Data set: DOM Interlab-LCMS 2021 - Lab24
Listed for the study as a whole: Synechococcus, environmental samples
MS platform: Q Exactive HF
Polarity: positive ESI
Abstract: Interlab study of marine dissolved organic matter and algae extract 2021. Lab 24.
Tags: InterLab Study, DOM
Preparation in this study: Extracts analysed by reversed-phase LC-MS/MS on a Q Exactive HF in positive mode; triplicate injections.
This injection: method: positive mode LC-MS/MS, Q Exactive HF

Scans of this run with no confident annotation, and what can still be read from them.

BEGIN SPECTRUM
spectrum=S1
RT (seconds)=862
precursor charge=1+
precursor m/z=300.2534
1. pic 55.0545 / 2
2. pic 69.0701 / 2
3. pic 100.1122 / 12 [C6H14N+]
4. pic 109.1012 / 5 [C8H13+]
5. pic 114.1279 / 83 [C7H16N+]
6. pic 119.0864 / 2
7. pic 123.0807 / 2
8. pic 124.0837 / 3
9. pic 133.1012 / 2
10. pic 137.0961 / 2
11. pic 154.1228 / 24 [C9H16NO+]
12. pic 166.0954 / 2
13. pic 169.1566 / 2
14. pic 186.1490 / 100 [C10H20NO2+]
15. pic 218.0577 / 5
16. pic 223.0975 / 3
17. pic 237.1487 / 2
18. pic 265.1436 / 4
19. pic 268.1177 / 2
20. pic 282.1415 / 2
21. pic 283.1171 / 3
22. pic 300.2533 / 14 [C17H34NO3+ precursor]
END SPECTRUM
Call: Ion formula probably C17H34NO3+. (p = 0.86)

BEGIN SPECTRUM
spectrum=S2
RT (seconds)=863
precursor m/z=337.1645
1. pic 189.0912 / 37 [C12H13O2+]
2. pic 203.1067 / 43 [C13H15O2+]
3. pic 213.1273 / 31 [C15H17O+]
4. pic 217.0861 / 40 [C13H13O3+]
5. pic 217.1224 / 38 [C14H17O2+]
6. pic 231.1018 / 56 [C14H15O3+]
7. pic 231.1382 / 44 [C15H19O2+]
8. pic 245.1171 / 42 [C15H17O3+ loss of C3H8O3]
9. pic 259.0967 / 51 [C15H15O4+ loss of C3H10O2]
10. pic 259.1329 / 52 [C16H19O3+ loss of C2H6O3]
11. pic 263.1276 / 30 [C15H19O4+ loss of C3H6O2]
12. pic 273.1489 / 55 [C17H21O3+ loss of CH2O2 + H2O]
13. pic 277.1068 / 53 [C15H17O5+ loss of C3H8O]
14. pic 277.1430 / 40 [C16H21O4+ loss of C2H4O2]
15. pic 291.1215 / 49
16. pic 291.1589 / 55 [C17H23O4+ loss of CH2O2]
17. pic 301.1432 / 46 [C18H21O4+ loss of 2 H2O]
18. pic 305.1003 / 38
19. pic 305.1516 / 89
20. pic 319.1153 / 34
21. pic 319.1535 / 100 [C18H23O5+ loss of H2O]
22. pic 337.1653 / 88 [C18H25O6+ precursor]
END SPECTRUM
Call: C18H25O6+; most likely C18H24O6 as [M+H]+. No structure assigned. This scan alone may not settle the call. (p = 0.77).
Ranked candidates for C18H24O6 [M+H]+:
- CCCC1C2=C(CCC3=C(CC1CC)C(=O)OC3O)C(O)OC2=O: 25%
- CCC1CC2=C(CCC3=C(C(=O)OC3O)C1CC(C)O)COC2=O (in silico): 3%
- CC(O)C1OC(=O)CC2C3(C)CCCC4(C)C(=O)OC(C43)C3OC132 (in silico): 3%
- not listed: 69%

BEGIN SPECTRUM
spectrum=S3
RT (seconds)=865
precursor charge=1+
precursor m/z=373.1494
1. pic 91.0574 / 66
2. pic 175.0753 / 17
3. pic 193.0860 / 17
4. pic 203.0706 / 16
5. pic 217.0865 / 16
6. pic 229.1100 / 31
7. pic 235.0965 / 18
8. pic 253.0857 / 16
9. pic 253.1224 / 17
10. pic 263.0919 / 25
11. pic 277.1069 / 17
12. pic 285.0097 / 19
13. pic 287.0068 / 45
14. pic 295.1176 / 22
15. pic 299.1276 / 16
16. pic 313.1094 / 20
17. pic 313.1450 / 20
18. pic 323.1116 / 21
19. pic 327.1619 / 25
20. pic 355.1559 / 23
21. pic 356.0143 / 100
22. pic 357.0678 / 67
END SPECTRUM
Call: Ion formula C17H25O9+; adduct and structure open. This scan alone may not settle the call. Some main peaks are unassigned, so the spectrum may be mixed.

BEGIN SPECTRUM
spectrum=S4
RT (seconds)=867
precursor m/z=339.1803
1. pic 173.0964 / 39 [C12H13O+]
2. pic 177.0912 / 34 [C11H13O2+]
3. pic 187.1120 / 36 [C13H15O+]
4. pic 201.0913 / 46
5. pic 205.0866 / 41 [C12H13O3+]
6. pic 215.1068 / 50
7. pic 217.1225 / 35 [C14H17O2+]
8. pic 219.1020 / 61 [C13H15O3+]
9. pic 233.0812 / 36
10. pic 233.1174 / 65 [C14H17O3+]
11. pic 243.1022 / 36 [C15H15O3+ loss of C3H12O3]
12. pic 247.0967 / 66
13. pic 261.1125 / 97 [C15H17O4+ loss of C3H10O2]
14. pic 265.1071 / 36 [C14H17O5+ loss of C4H10O]
15. pic 275.1280 / 55 [C16H19O4+ loss of C2H8O2]
16. pic 279.1231 / 62 [C15H19O5+ loss of C3H8O]
17. pic 289.1073 / 52
18. pic 293.1382 / 79 [C16H21O5+ loss of C2H6O]
19. pic 303.1595 / 40 [C18H23O4+ loss of 2 H2O]
20. pic 307.1167 / 69
21. pic 321.1334 / 100
22. pic 321.1693 / 46 [C18H25O5+ loss of H2O]
END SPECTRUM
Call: Ion formula probably C18H27O6+. (p = 0.80)

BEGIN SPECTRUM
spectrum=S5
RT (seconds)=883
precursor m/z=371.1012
1. pic 73.0469 / 14
2. pic 91.0575 / 100 [C4H11S+]
3. pic 173.0963 / 6 [C12H13O+]
4. pic 177.0911 / 6 [C11H13O2+]
5. pic 215.1072 / 6
6. pic 219.1023 / 7 [C11H17F2S+]
7. pic 233.1183 / 7
8. pic 247.1334 / 7
9. pic 261.1127 / 9 [C13H19F2OS+]
10. pic 265.1072 / 6 [C12H19F2O2S+]
11. pic 268.9788 / 12
12. pic 275.1281 / 11
13. pic 279.1228 / 8
14. pic 285.0099 / 98
15. pic 293.1013 / 7
16. pic 293.1385 / 10
17. pic 299.0623 / 16
18. pic 303.0205 / 21
19. pic 303.1230 / 6
20. pic 321.1339 / 8
21. pic 353.1565 / 6
22. pic 355.0702 / 87 [C14H15F3N2NaO2S+ loss of CH4]
END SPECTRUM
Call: Tentatively COC(=O)CCN1CCN(c2cccc(SC(F)(F)F)c2)CC1 or a related isomer (C15H19F3N2O2S, [M+Na]+). (p = 0.53)

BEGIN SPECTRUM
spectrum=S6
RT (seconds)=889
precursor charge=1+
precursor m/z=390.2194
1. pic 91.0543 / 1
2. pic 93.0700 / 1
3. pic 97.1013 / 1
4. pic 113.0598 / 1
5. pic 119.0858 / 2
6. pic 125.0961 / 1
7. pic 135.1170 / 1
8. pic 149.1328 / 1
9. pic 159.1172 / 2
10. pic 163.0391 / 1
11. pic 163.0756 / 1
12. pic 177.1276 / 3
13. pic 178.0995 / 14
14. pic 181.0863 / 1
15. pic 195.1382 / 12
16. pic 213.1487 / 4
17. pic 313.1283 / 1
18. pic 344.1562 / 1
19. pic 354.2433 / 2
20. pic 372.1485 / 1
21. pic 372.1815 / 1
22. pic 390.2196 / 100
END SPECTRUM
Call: Formula candidates: C22H33NO3P+ (score 0.27, explains 82%). Precursor loses HCl to 354.2433. Low-mass fragments fit 159.1172 C12H15+, 149.1328 C11H17+, 135.1170 C10H15+, 125.0961 C8H13O+, 119.0858 C9H11+, 113.0598 C6H9O2+, 97.1013 C7H13+, 93.0700 C7H9+, 91.0543 C7H7+.

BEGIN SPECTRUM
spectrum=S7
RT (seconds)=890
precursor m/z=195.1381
1. pic 81.0700 / 10 [C6H9+]
2. pic 93.0700 / 14 [C7H9+]
3. pic 95.0856 / 10 [C7H11+]
4. pic 107.0856 / 25 [C8H11+ loss of C4H8O2]
5. pic 119.0857 / 36 [C9H11+ loss of C3H8O2]
6. pic 121.0649 / 31 [C8H9O+ loss of C4H10O]
7. pic 121.1013 / 15 [C9H13+ loss of C3H6O2]
8. pic 125.0962 / 10 [C8H13O+ loss of C4H6O]
9. pic 133.1013 / 12 [C10H13+ loss of C2H6O2]
10. pic 135.0441 / 13
11. pic 135.0806 / 34 [C9H11O+ loss of C3H8O]
12. pic 135.1169 / 54 [C10H15+ loss of C2H4O2]
13. pic 137.0963 / 13 [C9H13O+ loss of C3H6O]
14. pic 149.0963 / 10 [C10H13O+ loss of C2H6O]
15. pic 149.1327 / 23 [C11H17+ loss of CH2O2]
16. pic 153.0548 / 32
17. pic 159.1170 / 25 [C12H15+ loss of 2 H2O]
18. pic 163.0393 / 20
19. pic 163.0755 / 18
20. pic 177.1276 / 61 [C12H17O+ loss of H2O]
21. pic 178.0995 / 100
22. pic 195.1382 / 91 [C12H19O2+ precursor]
END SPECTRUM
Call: Ion formula C12H19O2+; adduct and structure open. (p = 0.99)

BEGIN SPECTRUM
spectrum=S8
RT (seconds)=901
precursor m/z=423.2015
1. pic 243.1018 / 50 [C15H15O3+]
2. pic 257.1179 / 56 [C16H17O3+]
3. pic 285.1125 / 77
4. pic 299.1280 / 63
5. pic 303.1229 / 60 [C17H19O5+]
6. pic 313.1078 / 57
7. pic 313.1429 / 55 [C19H21O4+]
8. pic 317.1377 / 61 [C18H21O5+]
9. pic 327.1231 / 64 [C19H19O5+ loss of C3H12O3]
10. pic 327.1591 / 53 [C20H23O4+ loss of C2H8O4]
11. pic 331.1171 / 50
12. pic 345.1332 / 92 [C19H21O6+ loss of C3H10O2]
13. pic 345.1699 / 58 [C20H25O5+ loss of C2H6O3]
14. pic 359.1481 / 52
15. pic 363.1431 / 80
16. pic 373.1286 / 82
17. pic 373.1645 / 54 [C21H25O6+ loss of CH6O2]
18. pic 377.1596 / 62 [C20H25O7+ loss of C2H6O]
19. pic 387.1805 / 50 [C22H27O6+ loss of 2 H2O]
20. pic 391.1396 / 75
21. pic 405.1550 / 100
22. pic 405.1912 / 63 [C22H29O7+ loss of H2O]
END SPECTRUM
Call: C22H31O8+; most likely C22H30O8 as [M+H]+. No structure assigned. (p = 0.93)

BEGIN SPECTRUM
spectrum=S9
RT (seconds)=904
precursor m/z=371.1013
1. pic 73.0469 / 15
2. pic 91.0574 / 94 [C4H11S+]
3. pic 167.0559 / 7
4. pic 173.0963 / 7 [C12H13O+]
5. pic 201.0911 / 6 [C13H13O2+]
6. pic 215.1069 / 7
7. pic 219.1021 / 7 [C11H17F2S+]
8. pic 233.0813 / 6
9. pic 233.1176 / 7 [C12H19F2S+]
10. pic 247.1333 / 7
11. pic 261.1123 / 11 [C13H19F2OS+]
12. pic 268.9783 / 15
13. pic 275.1281 / 10
14. pic 279.1228 / 9
15. pic 285.0099 / 100
16. pic 293.1023 / 8
17. pic 293.1379 / 10
18. pic 299.0618 / 14
19. pic 303.0200 / 22
20. pic 321.1323 / 8
21. pic 353.1597 / 7
22. pic 355.0700 / 85 [C14H15F3N2NaO2S+ loss of CH4]
END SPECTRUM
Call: Ion formula probably C15H19F3N2NaO2S+. (p = 0.55)

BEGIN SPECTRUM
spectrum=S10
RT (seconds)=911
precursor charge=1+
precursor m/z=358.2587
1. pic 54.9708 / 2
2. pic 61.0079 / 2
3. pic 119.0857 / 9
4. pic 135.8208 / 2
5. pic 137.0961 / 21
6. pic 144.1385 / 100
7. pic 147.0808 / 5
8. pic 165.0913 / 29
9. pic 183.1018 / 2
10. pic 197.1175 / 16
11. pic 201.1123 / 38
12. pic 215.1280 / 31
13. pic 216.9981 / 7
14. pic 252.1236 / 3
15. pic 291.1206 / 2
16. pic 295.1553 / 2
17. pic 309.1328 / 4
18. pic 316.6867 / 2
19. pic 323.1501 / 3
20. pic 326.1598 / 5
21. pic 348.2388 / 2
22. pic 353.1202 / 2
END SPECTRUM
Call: Formula candidates: C19H36NO5+ (score 0.68, explains 69%). If C19H36NO5+: fragment formulas: 215.1280 C11H19O4+, 201.1123 C10H17O4+, 197.1175 C11H17O3+, 165.0913 C10H13O2+, 147.0808 C10H11O+, 144.1385 C8H18NO+, 137.0961 C9H13O+, 119.0857 C9H11+.

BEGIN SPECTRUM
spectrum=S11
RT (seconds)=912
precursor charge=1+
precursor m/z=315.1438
1. pic 135.0805 / 37 [C9H11O+]
2. pic 159.0806 / 35 [C11H11O+]
3. pic 163.0755 / 51 [C10H11O2+]
4. pic 177.0913 / 62 [C11H13O2+]
5. pic 181.0862 / 35 [C10H13O3+]
6. pic 195.1016 / 46 [C11H15O3+]
7. pic 205.0863 / 74 [C12H13O3+]
8. pic 209.1179 / 33 [C12H17O3+]
9. pic 212.2011 / 100
10. pic 219.1017 / 39 [C13H15O3+ loss of C2H8O4]
11. pic 223.0964 / 67 [C12H15O4+ loss of C3H8O3]
12. pic 237.1124 / 94 [C13H17O4+ loss of C2H6O3]
13. pic 247.1330 / 39
14. pic 251.0912 / 47 [C13H15O5+ loss of C2H8O2]
15. pic 255.1013 / 53
16. pic 255.1224 / 34 [C13H19O5+ loss of C2H4O2]
17. pic 255.1375 / 55
18. pic 265.1078 / 65 [C14H17O5+ loss of CH6O2]
19. pic 269.1382 / 79 [C14H21O5+ loss of CH2O2]
20. pic 269.1537 / 38
21. pic 283.1173 / 40 [C14H19O6+ loss of CH4O]
22. pic 297.1485 / 41
END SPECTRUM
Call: C15H23O7+; most likely C15H22O7 as [M+H]+. No structure assigned. (p = 0.83)

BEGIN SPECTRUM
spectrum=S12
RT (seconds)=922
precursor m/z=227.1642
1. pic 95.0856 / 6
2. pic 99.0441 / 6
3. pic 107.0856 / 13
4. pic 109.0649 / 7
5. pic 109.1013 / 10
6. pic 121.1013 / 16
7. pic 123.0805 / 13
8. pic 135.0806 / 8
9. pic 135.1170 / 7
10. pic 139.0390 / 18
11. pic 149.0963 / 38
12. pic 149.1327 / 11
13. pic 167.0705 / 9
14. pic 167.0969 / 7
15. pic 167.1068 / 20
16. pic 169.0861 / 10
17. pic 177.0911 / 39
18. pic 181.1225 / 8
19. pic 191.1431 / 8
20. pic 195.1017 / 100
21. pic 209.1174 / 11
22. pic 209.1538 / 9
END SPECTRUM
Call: C13H23O3+; most likely C13H22O3 as [M+H]+. No structure assigned. Some main peaks are unassigned, so the spectrum may be mixed.

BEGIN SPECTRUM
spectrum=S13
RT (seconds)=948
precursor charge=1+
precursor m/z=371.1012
1. pic 73.0469 / 16
2. pic 91.0575 / 96 [C4H11S+]
3. pic 167.0554 / 7
4. pic 173.0965 / 7
5. pic 191.1068 / 6 [C12H15O2+]
6. pic 201.0912 / 6
7. pic 215.1066 / 7 [C14H15O2+]
8. pic 233.1179 / 9 [C12H19F2S+]
9. pic 243.1020 / 6
10. pic 247.0969 / 7
11. pic 261.1121 / 12 [C13H19F2OS+]
12. pic 268.9785 / 13
13. pic 275.1276 / 7
14. pic 279.1231 / 8
15. pic 285.0099 / 100
16. pic 293.1383 / 9
17. pic 299.0624 / 15
18. pic 303.0205 / 20
19. pic 311.1487 / 5
20. pic 321.1335 / 7
21. pic 339.1439 / 6
22. pic 355.0701 / 96 [C14H15F3N2NaO2S+ loss of CH4]
END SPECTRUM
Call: Ion formula probably C15H19F3N2NaO2S+. (p = 0.55)

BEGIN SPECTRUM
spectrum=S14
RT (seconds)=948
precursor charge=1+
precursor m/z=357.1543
1. pic 159.0808 / 40 [C11H11O+]
2. pic 177.0913 / 37 [C11H13O2+]
3. pic 187.0757 / 39 [C12H11O2+]
4. pic 191.1068 / 48 [C12H15O2+]
5. pic 201.0912 / 45
6. pic 205.0863 / 37 [C12H13O3+]
7. pic 219.1020 / 58 [C13H15O3+]
8. pic 233.0809 / 33
9. pic 237.1124 / 32 [C13H17O4+]
10. pic 240.2325 / 97
11. pic 247.0968 / 56 [C14H15O4+]
12. pic 247.1339 / 33 [C15H19O3+]
13. pic 261.1119 / 39 [C15H17O4+ loss of C2H8O4]
14. pic 265.1078 / 60 [C14H17O5+ loss of C3H8O3]
15. pic 279.1228 / 75 [C15H19O5+ loss of C2H6O3]
16. pic 297.0977 / 100 [C14H17O7+ loss of C3H8O]
17. pic 297.1492 / 38
18. pic 307.1182 / 45 [C16H19O6+ loss of CH6O2]
19. pic 311.1657 / 38
20. pic 325.0914 / 33
21. pic 325.1257 / 39
22. pic 339.1620 / 33
END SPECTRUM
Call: C17H25O8+; most likely C17H24O8 as [M+H]+. No structure assigned. (p = 0.89)

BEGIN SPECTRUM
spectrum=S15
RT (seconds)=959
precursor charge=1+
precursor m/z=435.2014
1. pic 269.1172 / 43 [C17H17O3+]
2. pic 283.1326 / 40 [C18H19O3+]
3. pic 297.1131 / 39
4. pic 297.1484 / 57 [C19H21O3+]
5. pic 311.1284 / 52
6. pic 311.1642 / 42 [C20H23O3+]
7. pic 325.1447 / 43 [C20H21O4+]
8. pic 329.1747 / 44 [C20H25O4+]
9. pic 339.1597 / 55 [C21H23O4+ loss of C2H8O4]
10. pic 343.1538 / 50 [C20H23O5+ loss of C3H8O3]
11. pic 357.1330 / 47 [C20H21O6+ loss of C3H10O2]
12. pic 357.1699 / 77 [C21H25O5+ loss of C2H6O3]
13. pic 375.1439 / 48 [C20H23O7+ loss of C3H8O]
14. pic 375.1805 / 46 [C21H27O6+ loss of C2H4O2]
15. pic 385.1645 / 62 [C22H25O6+ loss of CH6O2]
16. pic 389.1971 / 39 [C22H29O6+ loss of CH2O2]
17. pic 399.1802 / 52 [C23H27O6+ loss of 2 H2O]
18. pic 403.1393 / 65
19. pic 403.1747 / 49 [C22H27O7+ loss of CH4O]
20. pic 417.1550 / 44
21. pic 417.1904 / 84 [C23H29O7+ loss of H2O]
22. pic 435.2014 / 100 [C23H31O8+ precursor]
END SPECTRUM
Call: C23H31O8+; most likely C23H30O8 as [M+H]+. No structure assigned. (p = 0.88)

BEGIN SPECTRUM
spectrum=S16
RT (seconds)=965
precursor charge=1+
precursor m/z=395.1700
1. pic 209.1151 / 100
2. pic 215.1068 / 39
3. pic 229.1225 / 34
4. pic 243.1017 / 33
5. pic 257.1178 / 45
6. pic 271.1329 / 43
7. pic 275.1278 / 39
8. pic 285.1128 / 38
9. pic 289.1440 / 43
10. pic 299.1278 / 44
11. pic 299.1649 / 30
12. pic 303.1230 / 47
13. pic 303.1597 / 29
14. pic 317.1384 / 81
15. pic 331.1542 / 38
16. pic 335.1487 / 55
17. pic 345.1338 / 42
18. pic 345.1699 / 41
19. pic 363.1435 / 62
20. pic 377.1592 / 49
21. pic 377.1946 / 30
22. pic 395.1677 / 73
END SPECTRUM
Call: Precursor loses H2O to 377.1592, CH4O to 363.1435, C2H4O2 to 335.1487, C6H12O6 to 215.1068.

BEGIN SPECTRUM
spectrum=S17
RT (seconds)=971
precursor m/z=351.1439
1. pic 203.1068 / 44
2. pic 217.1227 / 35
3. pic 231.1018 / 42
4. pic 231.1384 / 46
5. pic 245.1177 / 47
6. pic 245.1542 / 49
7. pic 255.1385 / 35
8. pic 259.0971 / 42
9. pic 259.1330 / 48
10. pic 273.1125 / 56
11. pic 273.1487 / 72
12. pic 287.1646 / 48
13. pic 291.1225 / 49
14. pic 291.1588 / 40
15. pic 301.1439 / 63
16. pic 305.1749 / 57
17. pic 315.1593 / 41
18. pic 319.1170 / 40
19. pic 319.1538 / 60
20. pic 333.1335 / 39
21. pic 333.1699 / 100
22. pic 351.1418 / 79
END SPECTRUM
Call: Precursor loses H2O to 333.1335, CH4O to 319.1170, C2H4O2 to 291.1225.

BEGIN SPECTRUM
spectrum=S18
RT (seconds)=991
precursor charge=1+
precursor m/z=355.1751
1. pic 91.0574 / 98
2. pic 199.1119 / 29
3. pic 203.1069 / 30 [C13H15O2+]
4. pic 217.0862 / 38
5. pic 217.1224 / 51 [C14H17O2+]
6. pic 231.1021 / 35
7. pic 231.1377 / 29 [C15H19O2+]
8. pic 235.0970 / 33 [C13H15O4+]
9. pic 235.1335 / 32 [C14H19O3+]
10. pic 245.1175 / 50 [C15H17O3+]
11. pic 249.1125 / 38 [C14H17O4+]
12. pic 259.1338 / 27 [C16H19O3+ loss of C2H8O4]
13. pic 263.0923 / 33
14. pic 263.1282 / 46 [C15H19O4+ loss of C3H8O3]
15. pic 277.1437 / 64 [C16H21O4+ loss of C2H6O3]
16. pic 285.0099 / 100
17. pic 291.1230 / 46 [C16H19O5+ loss of C2H8O2]
18. pic 295.1340 / 26
19. pic 295.1542 / 46 [C16H23O5+ loss of C2H4O2]
20. pic 305.1381 / 52 [C17H21O5+ loss of CH6O2]
21. pic 323.1489 / 47 [C17H23O6+ loss of CH4O]
22. pic 337.1626 / 39
END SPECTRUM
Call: C18H27O7+; most likely C18H26O7 as [M+H]+. No structure assigned. (p = 0.76)

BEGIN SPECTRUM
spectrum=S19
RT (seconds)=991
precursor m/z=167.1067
1. pic 79.0544 / 5 [C6H7+ loss of C4H8O2]
2. pic 81.0700 / 6 [C6H9+ loss of C4H6O2]
3. pic 83.0493 / 4 [C5H7O+ loss of C5H8O]
4. pic 93.0700 / 10 [C7H9+ loss of C3H6O2]
5. pic 95.0856 / 4 [C7H11+ loss of C3H4O2]
6. pic 97.0649 / 3 [C6H9O+ loss of C4H6O]
7. pic 107.0492 / 5 [C7H7O+ loss of C3H8O]
8. pic 107.0856 / 24 [C8H11+ loss of C2H4O2]
9. pic 109.0650 / 4 [C7H9O+ loss of C3H6O]
10. pic 111.0208 / 3
11. pic 111.0806 / 5 [C7H11O+ loss of C3H4O]
12. pic 121.1013 / 24 [C9H13+ loss of CH2O2]
13. pic 123.1170 / 5 [C9H15+ loss of CO2]
14. pic 125.0599 / 5 [C7H9O2+ loss of C3H6]
15. pic 125.0963 / 5 [C8H13O+ loss of C2H2O]
16. pic 135.0441 / 4
17. pic 139.0755 / 8 [C8H11O2+ loss of C2H4]
18. pic 139.1119 / 15 [C9H15O+ loss of CO]
19. pic 149.0235 / 70
20. pic 149.0963 / 17 [C10H13O+ loss of H2O]
21. pic 149.1327 / 6
22. pic 167.1069 / 100 [C10H15O2+ precursor]
END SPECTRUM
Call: C10H15O2+; most likely C10H14O2 as [M+H]+. No structure assigned. (p = 0.78)

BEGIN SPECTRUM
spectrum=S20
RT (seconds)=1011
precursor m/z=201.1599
1. pic 57.0702 / 3
2. pic 81.0700 / 10 [C6H9+]
3. pic 95.0857 / 7 [C7H11+]
4. pic 101.0598 / 3
5. pic 109.0650 / 4 [C7H9O+ loss of C3H12N2O]
6. pic 109.1013 / 5 [C8H13+ loss of C2H8N2O2]
7. pic 123.0806 / 5 [C8H11O+ loss of C2H10N2O]
8. pic 123.1170 / 100 [C9H15+ loss of CH6N2O2]
9. pic 124.1122 / 4
10. pic 127.0755 / 9 [C7H11O2+ loss of C3H10N2]
11. pic 137.0601 / 3
12. pic 141.0913 / 7 [C8H13O2+ loss of C2H8N2]
13. pic 141.1276 / 3
14. pic 145.1013 / 3
15. pic 151.0756 / 5
16. pic 151.1119 / 8
17. pic 169.0862 / 3
18. pic 169.1224 / 3
19. pic 170.1178 / 14 [C9H16NO2+ loss of CH5N]
20. pic 173.0964 / 4
21. pic 183.1382 / 4
22. pic 187.1331 / 5
END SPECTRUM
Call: Ion formula probably C10H21N2O2+. (p = 0.84)

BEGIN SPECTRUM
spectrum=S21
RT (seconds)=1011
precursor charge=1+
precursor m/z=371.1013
1. pic 73.0469 / 13
2. pic 91.0575 / 100 [C4H11S+]
3. pic 167.0555 / 7
4. pic 173.0963 / 5 [C12H13O+]
5. pic 177.0914 / 4
6. pic 201.0914 / 4
7. pic 205.0864 / 4
8. pic 219.1019 / 4 [C11H17F2S+]
9. pic 233.1183 / 5
10. pic 247.0969 / 5
11. pic 261.1128 / 5 [C13H19F2OS+]
12. pic 265.1225 / 4
13. pic 266.9996 / 6
14. pic 268.9786 / 14
15. pic 279.1227 / 6
16. pic 285.0100 / 92
17. pic 293.1385 / 4
18. pic 299.0621 / 13
19. pic 303.0206 / 21
20. pic 321.1694 / 4
21. pic 353.1774 / 5
22. pic 355.0702 / 76 [C14H15F3N2NaO2S+ loss of CH4]
END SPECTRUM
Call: Tentatively COC(=O)CCN1CCN(c2cccc(SC(F)(F)F)c2)CC1 or a related isomer (C15H19F3N2O2S, [M+Na]+). (p = 0.53)

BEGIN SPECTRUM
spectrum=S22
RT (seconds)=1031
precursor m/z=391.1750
1. pic 149.0235 / 57 [C8H5O3+]
2. pic 211.1118 / 22 [C15H15O+]
3. pic 225.1279 / 20 [C16H17O+]
4. pic 243.1384 / 21 [C16H19O2+]
5. pic 253.1222 / 25 [C17H17O2+]
6. pic 271.1330 / 32 [C17H19O3+]
7. pic 281.1182 / 22 [C18H17O3+]
8. pic 285.1490 / 27 [C18H21O3+]
9. pic 295.1330 / 20 [C19H19O3+ loss of C2H8O4]
10. pic 299.1281 / 36 [C18H19O4+ loss of C3H8O3]
11. pic 299.1638 / 27 [C19H23O3+ loss of C2H4O4]
12. pic 313.1431 / 40 [C19H21O4+ loss of C2H6O3]
13. pic 313.1786 / 26
14. pic 327.1581 / 24
15. pic 331.1534 / 32
16. pic 341.1394 / 26 [C20H21O5+ loss of CH6O2]
17. pic 341.1751 / 21
18. pic 345.1698 / 28 [C20H25O5+ loss of CH2O2]
19. pic 359.1484 / 27 [C20H23O6+ loss of CH4O]
20. pic 373.1636 / 37
21. pic 373.2022 / 38
22. pic 391.1739 / 100 [C21H27O7+ precursor]
END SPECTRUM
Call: C21H27O7+; most likely C21H26O7 as [M+H]+. No structure assigned. (p = 0.76)
